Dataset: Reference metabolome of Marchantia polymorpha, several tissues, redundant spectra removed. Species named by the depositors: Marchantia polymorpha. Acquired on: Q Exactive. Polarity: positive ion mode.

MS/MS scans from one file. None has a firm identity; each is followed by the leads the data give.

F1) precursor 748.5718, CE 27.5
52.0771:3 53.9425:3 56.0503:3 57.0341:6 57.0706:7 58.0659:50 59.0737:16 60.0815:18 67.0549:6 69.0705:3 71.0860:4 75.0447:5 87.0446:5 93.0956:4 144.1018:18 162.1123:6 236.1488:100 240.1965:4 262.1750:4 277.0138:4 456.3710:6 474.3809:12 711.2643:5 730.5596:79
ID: Low-mass fragments fit 144.1018 C7H14NO2+, 67.0549 C5H7+, 57.0341 C3H5O+. No confident formula. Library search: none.

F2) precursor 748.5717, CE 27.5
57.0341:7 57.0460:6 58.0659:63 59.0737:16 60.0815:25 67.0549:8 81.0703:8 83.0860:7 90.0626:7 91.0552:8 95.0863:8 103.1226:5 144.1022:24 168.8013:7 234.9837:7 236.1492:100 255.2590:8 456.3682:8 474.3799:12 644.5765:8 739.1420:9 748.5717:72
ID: Low-mass fragments fit 144.1022 C7H14NO2+, 95.0863 C7H11+, 83.0860 C6H11+, 81.0703 C6H9+, 67.0549 C5H7+, 57.0341 C3H5O+. No confident formula. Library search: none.

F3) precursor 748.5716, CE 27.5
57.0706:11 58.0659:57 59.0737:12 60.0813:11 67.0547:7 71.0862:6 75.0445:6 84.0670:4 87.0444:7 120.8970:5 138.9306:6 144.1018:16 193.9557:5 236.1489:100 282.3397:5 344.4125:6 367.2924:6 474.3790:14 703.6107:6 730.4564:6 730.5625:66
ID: Neutral losses: H2O to 730.5625. Low-mass fragments fit 144.1018 C7H14NO2+, 87.0444 C4H7O2+, 75.0445 C3H7O2+, 71.0862 C5H11+, 67.0547 C5H7+, 60.0813 C3H10N+. No confident formula. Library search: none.

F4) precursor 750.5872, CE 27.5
57.0343:5[C3H5O+] 57.0706:8[C4H9+] 58.0659:53[C3H8N+] 59.0737:11 60.0816:18[C3H10N+] 67.0548:4[C5H7+] 71.0862:5[C5H11+] 75.0447:4[C3H7O2+] 79.0549:2 81.0705:4[C6H9+] 85.0290:3 85.1017:2 91.0547:3 95.0859:3 105.0703:2 113.0600:2 119.0856:4[C9H11+] 144.1019:16[C7H14NO2+] 162.1125:7[C7H16NO3+] 200.1276:2 218.1385:3 236.1490:100[C10H22NO5+] 456.3683:7[C26H50NO5+] 474.3781:12 476.3373:3 494.3484:4 732.5766:76 733.5752:5
ID: Best ion formula, uncertain: C44H80NO8+.

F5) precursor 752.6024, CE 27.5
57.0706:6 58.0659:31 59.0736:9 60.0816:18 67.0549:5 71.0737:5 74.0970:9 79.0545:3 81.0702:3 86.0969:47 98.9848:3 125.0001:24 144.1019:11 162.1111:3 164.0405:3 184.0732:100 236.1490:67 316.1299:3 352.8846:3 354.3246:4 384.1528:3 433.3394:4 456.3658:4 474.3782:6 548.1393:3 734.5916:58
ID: Low-mass fragments fit 144.1019 C7H14NO2+, 86.0969 C5H12N+, 74.0970 C4H12N+, 67.0549 C5H7+. No confident formula. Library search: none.

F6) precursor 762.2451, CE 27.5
53.9198:4 71.0134:10[C3H3O2+] 71.0496:23[C4H7O+] 73.0293:5[C3H5O2+] 79.0443:5 83.0499:5[C5H7O+] 85.0290:38[C4H5O2+] 91.0547:14[C7H7+] 97.0287:17[C5H5O2+] 109.0287:5[C6H5O2+] 119.0493:34[C8H7O+] 120.8578:4 128.0633:4 129.0548:11[C6H9O3+] 135.0440:14[C8H7O2+] 165.0703:7[C13H9+] 183.0805:14[C13H11O+] 211.0748:8 229.0858:100[C14H13O3+] 313.7011:5 405.1181:21[C20H21O9+]
ID: Best ion formula, uncertain: C32H44NO20+.

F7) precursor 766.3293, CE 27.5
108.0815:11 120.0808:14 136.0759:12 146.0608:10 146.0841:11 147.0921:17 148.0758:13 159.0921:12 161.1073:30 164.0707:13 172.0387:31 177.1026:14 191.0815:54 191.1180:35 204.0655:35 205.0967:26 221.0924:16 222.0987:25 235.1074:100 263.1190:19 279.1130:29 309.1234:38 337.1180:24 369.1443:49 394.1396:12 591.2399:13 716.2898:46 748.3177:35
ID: Low-mass fragments fit 161.1073 C10H13N2+, 159.0921 C10H11N2+, 147.0921 C9H11N2+, 136.0759 C8H10NO+, 120.0808 C8H10N+, 108.0815 C7H10N+. No confident formula. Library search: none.

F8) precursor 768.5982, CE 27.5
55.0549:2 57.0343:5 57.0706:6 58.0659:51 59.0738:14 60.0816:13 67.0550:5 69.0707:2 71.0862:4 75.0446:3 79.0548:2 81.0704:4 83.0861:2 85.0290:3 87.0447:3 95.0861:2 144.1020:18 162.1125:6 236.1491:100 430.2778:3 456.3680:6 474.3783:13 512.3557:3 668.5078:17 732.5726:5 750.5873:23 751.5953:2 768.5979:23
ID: Low-mass fragments fit 162.1125 C7H16NO3+, 144.1020 C7H14NO2+. No confident formula. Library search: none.
